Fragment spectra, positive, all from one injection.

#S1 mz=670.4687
m/z 119.0853 <15.7%> [C9H11+], 413.3282 <6.6%>, 515.3749 <6.5%> [C32H51O5+], 533.3810 <12.8%> [C32H53O6+], 653.4406 <100.0%> [C40H61O7+], 670.4681 <56.0%> [C40H64NO7+ (precursor)]
Result: Likely formula C40H60O7 ([M+NH4]+, ion C40H64NO7+). (p = 0.79). Retention time: 325 s.
Candidates for C40H60O7 [M+NH4]+, with the chance of each: CCCCCCCCCCCCCCCCCC(=O)OCC(O)C1OC(c2ccc(C)cc2)OC2COC(c3ccc(C)cc3)OC21: 30% | CCCCCCCCCCCCCCCCCC(=O)OCC(O)C1OC(c2ccc(C)c(C)c2)OC2COC(c3ccccc3)OC21 (in silico): 3% | CCCCCCCCCCCCCCCC(=O)OCC(O)C1OC(c2ccc(CC)cc2)OC2COC(c3ccc(CC)cc3)OC21 (in silico): 3% | something else: 64%

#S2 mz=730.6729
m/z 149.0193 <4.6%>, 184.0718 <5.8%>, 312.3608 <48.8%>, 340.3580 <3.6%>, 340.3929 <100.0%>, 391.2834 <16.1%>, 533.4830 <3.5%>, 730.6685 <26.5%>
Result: Candidate ion formulas, none certain: C47H88NO4+ 0.58. Under C47H88NO4+: fragment formulas: 391.2834 C24H39O4+, 340.3929 C23H50N+, 312.3608 C21H46N+. Retention time: 320 s.

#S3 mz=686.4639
m/z 113.1348 <3.4%>, 149.0223 <28.0%> [C8H5O3+], 167.0342 <8.7%> [C8H7O4+], 205.0837 <3.6%>, 261.1444 <5.0%>, 279.1582 <33.0%> [C16H23O4+], 296.3288 <12.2%>, 312.3661 <9.2%>, 346.3634 <5.9%>, 347.3665 <9.0%> [C25H47+], 391.2834 <100.0%> [C24H39O4+], 408.3124 <4.3%> [C24H42NO4+], 408.4526 <3.4%>, 408.4757 <4.0%>, 545.4521 <7.6%>, 686.4622 <16.6%> [C40H64NO8+ (precursor)]
Result: Ion formula probably C40H64NO8+. Another ion of the same compound would help confirm this. (p = 0.69). Retention time: 320 s.

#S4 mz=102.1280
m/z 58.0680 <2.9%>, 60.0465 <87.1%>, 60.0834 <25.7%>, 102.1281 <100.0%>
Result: Ion formula probably C6H16N+. Retention time: 322 s.

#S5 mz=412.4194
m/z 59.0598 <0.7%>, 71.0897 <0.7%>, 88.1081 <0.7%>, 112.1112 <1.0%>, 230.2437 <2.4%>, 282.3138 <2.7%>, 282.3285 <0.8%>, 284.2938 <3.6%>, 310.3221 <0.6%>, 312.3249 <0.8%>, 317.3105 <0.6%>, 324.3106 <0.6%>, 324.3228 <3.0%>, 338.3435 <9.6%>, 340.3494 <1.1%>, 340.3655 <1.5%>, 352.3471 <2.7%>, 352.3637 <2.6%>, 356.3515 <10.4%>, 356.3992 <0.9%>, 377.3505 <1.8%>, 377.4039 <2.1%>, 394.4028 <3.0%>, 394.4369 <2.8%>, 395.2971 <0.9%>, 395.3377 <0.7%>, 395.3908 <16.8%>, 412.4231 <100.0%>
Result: Mass differences fit NH3 to 395.3908. By mass alone: 112.1112 C7H14N+. Retention time: 317 s.

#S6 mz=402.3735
m/z 107.0814 <3.0%>, 123.1168 <3.2%>, 135.1195 <5.9%>, 147.1174 <10.1%> [C11H15+], 161.1338 <6.9%>, 163.1476 <3.7%>, 175.1496 <4.3%>, 256.9957 <5.9%>, 285.2542 <9.9%>, 301.1438 <5.1%>, 340.3517 <10.1%>, 341.3567 <20.7%>, 342.3600 <18.5%>, 342.3712 <16.7%>, 367.2704 <5.6%>, 367.3364 <100.0%> [C27H43+], 384.3521 <8.6%>, 385.2264 <10.0%>, 385.3526 <15.8%>
Result: Ion formula C27H48NO+; adduct and structure open. Class: Steroids and steroid derivatives. A better scan would help confirm this. (p = 0.96). Retention time: 323 s.

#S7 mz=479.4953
m/z 58.0674 <1.9%>, 84.0814 <0.7%> [C5H10N+], 88.1121 <15.1%> [C5H14N+], 89.1158 <2.6%>, 140.1425 <5.6%> [C9H18N+], 312.3663 <1.0%>, 421.4164 <2.3%> [C27H53N2O+], 461.4079 <0.7%>, 461.5049 <1.3%>, 477.9692 <1.3%>, 479.4906 <100.0%> [C31H63N2O+ (precursor)]
Result: Ion formula probably C31H63N2O+. (p = 0.62). Retention time: 317 s.

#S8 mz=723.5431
m/z 540.4745 <15.0%>, 664.4669 <24.3%> [C36H68NNaO6P+], 723.5406 <100.0%> [C39H77N2NaO6P+ (precursor)]
Result: A weak lead: SM 34:2;O2, C39H77N2O6P, [M+Na]+. (p = 0.56). Retention time: 318 s.

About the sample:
Species: Mus musculus
Run details: material: sciatic nerve; time: 24 weeks of age; strain: C57BL/6; treatment: high-fat diet, diet reversed to control
Data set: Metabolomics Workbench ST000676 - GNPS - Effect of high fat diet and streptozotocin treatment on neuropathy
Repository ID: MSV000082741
